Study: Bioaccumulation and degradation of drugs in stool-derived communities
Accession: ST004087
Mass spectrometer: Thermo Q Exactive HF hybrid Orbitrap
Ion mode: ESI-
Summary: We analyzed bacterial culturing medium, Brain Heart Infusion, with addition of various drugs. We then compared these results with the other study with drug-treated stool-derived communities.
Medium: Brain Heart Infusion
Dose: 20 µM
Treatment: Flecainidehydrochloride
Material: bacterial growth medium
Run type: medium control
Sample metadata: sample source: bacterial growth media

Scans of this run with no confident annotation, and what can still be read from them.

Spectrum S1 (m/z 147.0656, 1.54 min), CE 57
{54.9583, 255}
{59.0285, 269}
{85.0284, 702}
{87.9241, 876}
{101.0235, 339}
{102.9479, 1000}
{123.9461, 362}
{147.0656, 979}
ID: Composition C6H11O4-; not identified further. A better scan would help confirm this. Some main peaks are unassigned, so the spectrum may be mixed.

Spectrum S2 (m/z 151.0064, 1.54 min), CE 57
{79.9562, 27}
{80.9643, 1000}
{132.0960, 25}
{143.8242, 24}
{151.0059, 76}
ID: C4H7O4S-; most likely C4H8O4S as [M-H]-. No structure assigned.
Ranked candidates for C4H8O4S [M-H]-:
  3-oxobutane-1-sulfonic acid, CC(=O)CCS(=O)(=O)O, p=0.11
  C=C(CO)CS(=O)(=O)O (in silico), p=0.07
  not listed, p=0.82
Annotated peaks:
  80.9643 HO3S- (C4H6O lost)
  151.0059 C4H7O4S- precursor

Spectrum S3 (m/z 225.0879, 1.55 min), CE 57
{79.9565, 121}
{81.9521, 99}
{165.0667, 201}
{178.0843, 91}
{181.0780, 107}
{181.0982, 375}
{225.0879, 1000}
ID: Best ion formula, uncertain: C10H13N2O4-.
Annotated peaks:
  165.0667 C8H9N2O2- (C2H4O2 lost)
  181.0982 C9H13N2O2- (CO2 lost)
  225.0879 C10H13N2O4- precursor

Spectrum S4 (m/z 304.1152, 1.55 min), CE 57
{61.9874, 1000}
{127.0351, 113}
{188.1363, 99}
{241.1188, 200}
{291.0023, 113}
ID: Best ion formula, uncertain: C11H18N3O7-. A better scan would help confirm this.

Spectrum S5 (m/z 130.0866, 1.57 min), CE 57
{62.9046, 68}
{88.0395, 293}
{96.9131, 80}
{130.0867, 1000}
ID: C6H12NO2-; most likely C6H13NO2 as [M-H]-. No structure assigned.
Ranked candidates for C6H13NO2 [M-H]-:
  2-[methyl(propan-2-yl)amino]acetic acid, CC(C)N(C)CC(=O)O, p=0.10
  not listed, p=0.90
Annotated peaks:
  88.0395 C3H6NO2- (C3H6 lost)
  130.0867 C6H12NO2- precursor

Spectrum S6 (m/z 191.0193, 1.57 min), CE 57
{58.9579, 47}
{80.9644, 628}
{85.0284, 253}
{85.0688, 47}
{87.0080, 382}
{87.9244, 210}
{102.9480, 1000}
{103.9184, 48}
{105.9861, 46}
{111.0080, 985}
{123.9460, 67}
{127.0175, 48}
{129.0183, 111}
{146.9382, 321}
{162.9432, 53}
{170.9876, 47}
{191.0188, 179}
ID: Likely Citric acid, O=C(O)CC(O)(CC(=O)O)C(=O)O (C6H8O7, [M-H]-). Some main peaks are unassigned, so the spectrum may be mixed. The spectrum may be mixed.

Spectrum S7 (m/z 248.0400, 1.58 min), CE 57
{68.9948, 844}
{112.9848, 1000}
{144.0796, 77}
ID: Likely Adenine, Nc1nc[nH]c2ncnc1-2 (C5H5N5, [M+CF3COO]-). Another ion of the same compound would help confirm this.
Annotated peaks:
  68.9948 CF3-
  112.9848 C2F3O2-

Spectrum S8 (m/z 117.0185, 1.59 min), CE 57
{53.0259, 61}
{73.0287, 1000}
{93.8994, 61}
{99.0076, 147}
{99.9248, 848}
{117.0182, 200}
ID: Likely Succinic acid, O=C(O)CCC(=O)O (C4H6O4, [M-H]-).
Ranked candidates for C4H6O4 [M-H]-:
  Succinic acid, O=C(O)CCC(=O)O, p=0.75
  not listed, p=0.25
Annotated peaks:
  73.0287 C3H5O2- (CO2 lost)
  99.0076 C4H3O3- (H2O lost)
  117.0182 C4H5O4- precursor

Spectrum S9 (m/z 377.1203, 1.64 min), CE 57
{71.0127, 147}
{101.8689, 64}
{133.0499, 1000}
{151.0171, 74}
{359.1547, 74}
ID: Tentative formulas, best first: C12H26O11P- (score 0.42, explains 76%); C14H21N2O10- (score 0.11, explains 76%). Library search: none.

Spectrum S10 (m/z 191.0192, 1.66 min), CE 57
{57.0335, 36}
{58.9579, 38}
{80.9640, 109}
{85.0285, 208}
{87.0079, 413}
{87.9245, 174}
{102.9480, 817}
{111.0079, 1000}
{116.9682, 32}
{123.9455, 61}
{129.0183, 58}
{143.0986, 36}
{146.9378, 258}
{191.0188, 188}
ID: Likely Citric acid, O=C(O)CC(O)(CC(=O)O)C(=O)O (C6H8O7, [M-H]-). Class: Carboxylic acids and derivatives.
Ranked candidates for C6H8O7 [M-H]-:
  Citric acid, O=C(O)CC(O)(CC(=O)O)C(=O)O, p=0.87
  not listed, p=0.13
Annotated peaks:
  85.0285 C4H5O2-
  87.0079 C3H3O3-
  111.0079 C5H3O3- (CH4O4 lost)
  129.0183 C5H5O4- (CH2O3 lost)
  191.0188 C6H7O7- precursor

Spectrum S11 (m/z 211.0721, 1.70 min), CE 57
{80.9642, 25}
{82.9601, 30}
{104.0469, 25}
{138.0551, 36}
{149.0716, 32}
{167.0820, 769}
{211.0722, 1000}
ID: Losses from the precursor: CO2 to 167.0820. No formula scored well. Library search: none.

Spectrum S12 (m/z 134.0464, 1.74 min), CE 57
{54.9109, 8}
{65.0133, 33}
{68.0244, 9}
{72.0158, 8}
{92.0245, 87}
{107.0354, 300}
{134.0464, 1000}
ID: Tentatively Adenine, Nc1nc[nH]c2ncnc1-2 (C5H5N5, [M-H]-). A better scan would help confirm this.
Ranked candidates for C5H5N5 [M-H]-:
  Adenine, Nc1nc[nH]c2ncnc1-2, p=0.61
  not listed, p=0.39
Annotated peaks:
  65.0133 C3HN2- (C2H3N3 lost)
  92.0245 C4H2N3- (CH2N2 lost)
  107.0354 C4H3N4- (HCN lost)
  134.0464 C5H4N5- precursor

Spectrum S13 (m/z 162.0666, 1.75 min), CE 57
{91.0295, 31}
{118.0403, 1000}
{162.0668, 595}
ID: Best ion formula, uncertain: C8H8N3O-.
Annotated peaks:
  118.0403 C6H4N3- (C2H4O lost)
  162.0668 C8H8N3O- precursor

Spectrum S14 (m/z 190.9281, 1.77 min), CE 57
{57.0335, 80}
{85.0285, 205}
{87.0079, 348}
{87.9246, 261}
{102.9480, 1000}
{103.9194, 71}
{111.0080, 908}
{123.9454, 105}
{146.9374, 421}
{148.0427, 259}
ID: Likely inorganic or metal-containing ion. The spectrum may be mixed.

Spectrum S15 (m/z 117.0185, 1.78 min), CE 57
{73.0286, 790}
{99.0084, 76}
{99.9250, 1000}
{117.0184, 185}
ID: Likely Succinic acid, O=C(O)CCC(=O)O (C4H6O4, [M-H]-).

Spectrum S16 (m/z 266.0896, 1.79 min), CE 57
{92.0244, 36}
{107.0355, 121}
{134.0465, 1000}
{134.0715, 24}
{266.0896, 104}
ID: Likely Adenosine, Nc1ncnc2c1ncn2C1OC(CO)C(O)C1O (C10H13N5O4, [M-H]-).
Ranked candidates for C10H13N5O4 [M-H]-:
  Adenosine, Nc1ncnc2c1ncn2C1OC(CO)C(O)C1O, p=0.78
  not listed, p=0.22
Annotated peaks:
  134.0465 C5H4N5- deprotonated adenine
  266.0896 C10H12N5O4- precursor
